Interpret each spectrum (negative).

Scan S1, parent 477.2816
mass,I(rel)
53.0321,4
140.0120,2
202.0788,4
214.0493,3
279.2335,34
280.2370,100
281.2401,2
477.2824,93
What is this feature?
Composition C23H43NO7P-; not identified further. The selected precursor is its M+1 isotope peak.

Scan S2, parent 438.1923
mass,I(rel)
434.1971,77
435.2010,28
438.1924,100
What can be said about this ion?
Tentative composition C25H28NO6-. A better scan would help confirm this. Some main peaks are unassigned, so the spectrum may be mixed.

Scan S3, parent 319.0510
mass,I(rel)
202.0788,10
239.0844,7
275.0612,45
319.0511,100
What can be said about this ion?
Ion C14H17Cl2O4-, likely [M-H]- of C14H18Cl2O4; structure open. Confidence 0.82.
Structure candidates for C14H18Cl2O4 [M-H]-, most likely first: O=C(O)C(Cl)C12CC3CC(C1)CC(C(Cl)C(=O)O)(C3)C2, p=41%; [3-(7,7-dichloroheptyl)-2-hydroxyphenyl] hydrogen carbonate, O=C(O)Oc1cccc(CCCCCCC(Cl)Cl)c1O, p=14%; CCCCc1ccc(OC(=O)O)c(O)c1CCC(Cl)Cl, p=5%; other, p=40%
Fragment ions: 239.0844 = C13H16ClO2- loss of CHClO2; 275.0612 = C13H17Cl2O2- loss of CO2; 319.0511 = precursor
